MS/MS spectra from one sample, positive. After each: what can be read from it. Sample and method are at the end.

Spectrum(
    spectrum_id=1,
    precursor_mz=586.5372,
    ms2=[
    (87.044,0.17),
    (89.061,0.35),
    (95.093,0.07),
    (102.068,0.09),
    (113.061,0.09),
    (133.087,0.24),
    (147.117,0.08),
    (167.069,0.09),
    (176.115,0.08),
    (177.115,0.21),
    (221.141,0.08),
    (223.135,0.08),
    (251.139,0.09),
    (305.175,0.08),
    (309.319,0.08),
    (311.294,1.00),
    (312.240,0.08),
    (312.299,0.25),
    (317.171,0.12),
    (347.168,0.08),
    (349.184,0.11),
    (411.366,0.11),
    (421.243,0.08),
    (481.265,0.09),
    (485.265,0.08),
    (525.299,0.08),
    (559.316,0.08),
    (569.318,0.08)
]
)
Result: Fragments with one fitting formula: 147.117 C11H15+, 133.087 C6H13O3+, 87.044 C4H7O2+. Possible markers: 133.087 (polyethylene glycol unit). No confident formula. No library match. It comes off at 430 s.

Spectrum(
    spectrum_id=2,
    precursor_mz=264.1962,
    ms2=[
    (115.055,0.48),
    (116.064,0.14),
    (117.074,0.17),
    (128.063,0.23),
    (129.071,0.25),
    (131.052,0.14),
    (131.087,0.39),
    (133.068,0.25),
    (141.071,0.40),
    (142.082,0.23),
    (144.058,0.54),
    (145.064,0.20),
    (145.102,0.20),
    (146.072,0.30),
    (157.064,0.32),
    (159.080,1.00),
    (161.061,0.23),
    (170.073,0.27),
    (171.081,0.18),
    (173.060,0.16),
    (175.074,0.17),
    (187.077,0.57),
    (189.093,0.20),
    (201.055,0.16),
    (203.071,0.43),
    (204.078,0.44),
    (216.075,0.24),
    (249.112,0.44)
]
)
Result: Composition C16H26NO2+; not identified further. Much of the strong signal is not assigned to this ion. It comes off at 164 s.

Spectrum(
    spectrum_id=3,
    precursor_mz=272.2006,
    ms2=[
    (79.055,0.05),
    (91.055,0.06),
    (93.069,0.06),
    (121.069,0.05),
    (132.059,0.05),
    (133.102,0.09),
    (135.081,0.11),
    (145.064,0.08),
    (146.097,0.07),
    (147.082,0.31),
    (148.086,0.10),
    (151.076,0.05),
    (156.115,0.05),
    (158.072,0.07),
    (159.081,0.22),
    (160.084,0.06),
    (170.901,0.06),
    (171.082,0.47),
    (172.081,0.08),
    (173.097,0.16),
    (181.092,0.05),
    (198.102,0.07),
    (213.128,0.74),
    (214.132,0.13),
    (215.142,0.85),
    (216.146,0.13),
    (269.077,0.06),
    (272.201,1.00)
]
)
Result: Losses from the precursor: C3H9N to 213.128. Composition C18H26NO+; not identified further. It comes off at 210 s.

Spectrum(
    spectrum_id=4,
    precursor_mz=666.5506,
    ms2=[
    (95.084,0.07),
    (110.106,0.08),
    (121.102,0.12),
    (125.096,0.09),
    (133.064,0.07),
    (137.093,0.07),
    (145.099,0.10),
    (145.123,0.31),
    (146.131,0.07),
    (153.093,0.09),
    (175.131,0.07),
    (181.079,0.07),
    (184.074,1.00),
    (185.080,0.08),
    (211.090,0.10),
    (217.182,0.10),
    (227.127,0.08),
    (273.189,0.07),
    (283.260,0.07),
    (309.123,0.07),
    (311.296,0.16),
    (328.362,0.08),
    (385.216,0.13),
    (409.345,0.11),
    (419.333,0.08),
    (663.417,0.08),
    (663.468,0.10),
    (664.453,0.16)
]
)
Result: Fragments with one fitting formula: 145.123 C8H17O2+, 121.102 C9H13+. No confident formula. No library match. It comes off at 462 s.

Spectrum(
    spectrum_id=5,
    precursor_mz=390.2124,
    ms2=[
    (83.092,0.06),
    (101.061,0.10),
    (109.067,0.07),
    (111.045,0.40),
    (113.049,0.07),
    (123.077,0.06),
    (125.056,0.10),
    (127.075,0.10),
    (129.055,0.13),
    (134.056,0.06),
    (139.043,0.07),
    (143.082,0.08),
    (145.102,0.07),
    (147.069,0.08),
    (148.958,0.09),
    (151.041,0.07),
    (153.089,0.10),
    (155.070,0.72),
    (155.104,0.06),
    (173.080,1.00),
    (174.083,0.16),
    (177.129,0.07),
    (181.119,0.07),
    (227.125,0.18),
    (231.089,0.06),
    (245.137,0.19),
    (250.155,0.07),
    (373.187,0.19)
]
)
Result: Losses from the precursor: NH3 to 373.187. Fragments with one fitting formula: 145.102 C11H13+, 129.055 C6H9O3+, 111.045 C6H7O2+. No confident formula. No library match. It comes off at 273 s.

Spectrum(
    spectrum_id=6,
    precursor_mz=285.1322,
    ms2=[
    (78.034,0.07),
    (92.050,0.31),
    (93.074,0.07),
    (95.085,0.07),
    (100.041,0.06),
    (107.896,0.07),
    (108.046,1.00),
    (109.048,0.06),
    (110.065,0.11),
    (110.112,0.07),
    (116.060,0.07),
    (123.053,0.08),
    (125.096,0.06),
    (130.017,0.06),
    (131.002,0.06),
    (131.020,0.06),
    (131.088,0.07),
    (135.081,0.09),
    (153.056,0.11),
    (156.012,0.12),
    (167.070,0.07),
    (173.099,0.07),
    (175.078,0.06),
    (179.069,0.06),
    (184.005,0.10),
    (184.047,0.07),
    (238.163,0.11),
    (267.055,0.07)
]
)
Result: Fragments with one fitting formula: 135.081 C9H11O+, 92.050 C6H6N+, 78.034 C5H4N+. No confident formula. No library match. It comes off at 157 s.

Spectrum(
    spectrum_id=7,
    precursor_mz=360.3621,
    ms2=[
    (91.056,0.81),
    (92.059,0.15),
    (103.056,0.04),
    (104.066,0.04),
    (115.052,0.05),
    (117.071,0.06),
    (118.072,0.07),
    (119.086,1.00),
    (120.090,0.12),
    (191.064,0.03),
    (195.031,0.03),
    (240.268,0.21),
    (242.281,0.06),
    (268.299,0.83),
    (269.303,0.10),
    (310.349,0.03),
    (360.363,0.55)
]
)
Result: [M]+ of C25H46N; probably Cetalkonium, CCCCCCCCCCCCCCCC[N+](C)(C)Cc1ccccc1 or a near isomer. This scan alone may not settle the call. It comes off at 426 s.
Candidates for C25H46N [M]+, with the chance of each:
  0.88 Cetalkonium, CCCCCCCCCCCCCCCC[N+](C)(C)Cc1ccccc1
  0.12 none of these

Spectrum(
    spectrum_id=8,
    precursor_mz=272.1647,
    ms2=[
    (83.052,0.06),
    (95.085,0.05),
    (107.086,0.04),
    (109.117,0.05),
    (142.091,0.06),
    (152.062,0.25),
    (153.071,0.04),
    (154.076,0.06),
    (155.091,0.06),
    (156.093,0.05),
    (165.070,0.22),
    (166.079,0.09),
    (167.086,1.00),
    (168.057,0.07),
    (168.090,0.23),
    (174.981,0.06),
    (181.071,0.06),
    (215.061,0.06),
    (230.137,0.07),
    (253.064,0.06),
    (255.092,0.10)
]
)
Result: Candidate ion formulas, none certain: C17H22NO2+ (score 0.35, explains 37%). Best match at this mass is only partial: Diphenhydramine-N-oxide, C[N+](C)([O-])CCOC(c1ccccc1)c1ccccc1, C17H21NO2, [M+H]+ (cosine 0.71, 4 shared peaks). It comes off at 227 s.

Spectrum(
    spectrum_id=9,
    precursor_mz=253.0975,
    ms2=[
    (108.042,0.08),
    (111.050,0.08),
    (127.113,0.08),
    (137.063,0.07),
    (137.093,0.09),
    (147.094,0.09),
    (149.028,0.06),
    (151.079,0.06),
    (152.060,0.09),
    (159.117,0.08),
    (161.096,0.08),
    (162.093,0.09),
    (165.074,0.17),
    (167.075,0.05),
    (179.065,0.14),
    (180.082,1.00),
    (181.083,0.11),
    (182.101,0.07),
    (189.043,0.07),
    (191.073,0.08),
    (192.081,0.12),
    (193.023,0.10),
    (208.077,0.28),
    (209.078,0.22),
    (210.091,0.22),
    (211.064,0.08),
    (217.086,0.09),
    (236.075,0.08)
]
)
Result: Losses from the precursor: HNCO to 210.091, CH3NO to 208.077. [M+H]+ of C15H12N2O2; a weak lead is Oxcarbazepine, NC(=O)N1c2ccccc2CC(=O)c2ccccc21 or something close to it. Class: Benzazepines. It comes off at 209 s.
Candidates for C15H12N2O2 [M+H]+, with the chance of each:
  0.36 Oxcarbazepine, NC(=O)N1c2ccccc2CC(=O)c2ccccc21
  0.12 2-Hydroxycarbamazepine, NC(=O)N1c2ccccc2C=Cc2cc(O)ccc21
  0.11 Carbamazepine-10,11-epoxide, NC(=O)N1c2ccccc2C2OC2c2ccccc21
  0.05 3-Hydroxycarbamazepine, NC(=O)N1c2ccccc2C=Cc2ccc(O)cc21
  0.36 none of these

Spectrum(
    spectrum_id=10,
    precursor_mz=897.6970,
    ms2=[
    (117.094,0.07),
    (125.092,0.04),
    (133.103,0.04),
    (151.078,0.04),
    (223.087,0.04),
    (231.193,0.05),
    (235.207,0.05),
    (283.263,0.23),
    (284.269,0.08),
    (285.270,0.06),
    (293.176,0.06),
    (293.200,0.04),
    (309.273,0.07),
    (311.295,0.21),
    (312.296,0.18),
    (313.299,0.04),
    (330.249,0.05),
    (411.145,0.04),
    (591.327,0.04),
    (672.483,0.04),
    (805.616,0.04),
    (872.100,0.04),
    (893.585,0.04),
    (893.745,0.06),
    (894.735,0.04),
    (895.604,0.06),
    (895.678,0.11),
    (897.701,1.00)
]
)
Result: Composition C50H98NaO11+; not identified further. This ion alone may not settle the call. It comes off at 587 s.

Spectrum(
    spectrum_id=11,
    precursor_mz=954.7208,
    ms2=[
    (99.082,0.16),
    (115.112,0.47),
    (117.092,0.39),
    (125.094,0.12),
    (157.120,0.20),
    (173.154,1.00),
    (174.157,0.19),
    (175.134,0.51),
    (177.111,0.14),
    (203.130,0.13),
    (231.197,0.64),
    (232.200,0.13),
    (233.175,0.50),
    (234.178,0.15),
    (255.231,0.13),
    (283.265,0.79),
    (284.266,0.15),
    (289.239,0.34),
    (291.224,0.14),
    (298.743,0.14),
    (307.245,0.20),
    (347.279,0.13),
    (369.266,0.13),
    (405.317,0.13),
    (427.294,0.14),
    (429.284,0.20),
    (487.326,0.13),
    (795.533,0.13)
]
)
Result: Fragments with one fitting formula: 173.154 C10H21O2+, 117.092 C6H13O2+. No confident formula. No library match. It comes off at 577 s.

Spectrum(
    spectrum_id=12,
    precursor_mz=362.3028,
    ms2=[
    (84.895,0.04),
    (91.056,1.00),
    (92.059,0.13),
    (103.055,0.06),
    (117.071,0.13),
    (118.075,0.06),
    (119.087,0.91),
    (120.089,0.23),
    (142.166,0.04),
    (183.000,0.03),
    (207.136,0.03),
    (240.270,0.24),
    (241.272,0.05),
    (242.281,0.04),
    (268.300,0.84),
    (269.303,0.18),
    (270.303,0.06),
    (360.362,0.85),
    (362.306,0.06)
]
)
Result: Fragments with one fitting formula: 117.071 C9H9+, 103.055 C8H7+. No confident formula. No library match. It comes off at 425 s.

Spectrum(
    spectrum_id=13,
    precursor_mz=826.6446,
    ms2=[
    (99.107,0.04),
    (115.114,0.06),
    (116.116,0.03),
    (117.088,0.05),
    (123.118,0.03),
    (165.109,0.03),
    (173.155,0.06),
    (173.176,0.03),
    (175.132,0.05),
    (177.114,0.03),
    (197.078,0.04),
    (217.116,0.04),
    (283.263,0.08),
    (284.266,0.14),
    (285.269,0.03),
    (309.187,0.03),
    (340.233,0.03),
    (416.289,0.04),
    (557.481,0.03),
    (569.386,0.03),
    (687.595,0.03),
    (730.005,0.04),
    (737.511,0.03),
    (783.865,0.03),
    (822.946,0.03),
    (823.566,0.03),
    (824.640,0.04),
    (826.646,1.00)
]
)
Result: Fragments with one fitting formula: 173.176 C8H21N4+, 123.118 C9H15+. No confident formula. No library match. It comes off at 592 s.

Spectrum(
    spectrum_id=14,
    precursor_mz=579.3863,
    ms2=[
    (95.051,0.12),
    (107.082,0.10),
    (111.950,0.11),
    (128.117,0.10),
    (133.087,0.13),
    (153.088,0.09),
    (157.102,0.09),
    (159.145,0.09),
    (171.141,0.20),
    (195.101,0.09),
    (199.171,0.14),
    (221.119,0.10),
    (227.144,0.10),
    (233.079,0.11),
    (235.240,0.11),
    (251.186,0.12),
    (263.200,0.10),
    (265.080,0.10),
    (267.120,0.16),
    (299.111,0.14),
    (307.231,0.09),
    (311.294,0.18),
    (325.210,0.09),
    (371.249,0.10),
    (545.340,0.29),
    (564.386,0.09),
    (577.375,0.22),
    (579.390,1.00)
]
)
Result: Fragments with one fitting formula: 157.102 C12H13+, 133.087 C6H13O3+. Possible markers: 133.087 (polyethylene glycol unit). No confident formula. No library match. It comes off at 462 s.

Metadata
Organism or sample type: Homo sapiens
Acquired on: maXis
Run details: time: lab visit; treatment: immunosuppressant therapy after organ transplant; side: Left; method: reverse phase C18, ESI positive, maXis Impact HD; material: hand skin swab; clinical group: transplant recipients, chronic illness; extract: methanol 100%
Title: ImmunosuppressantStudy Skin mzXML PUBLIC
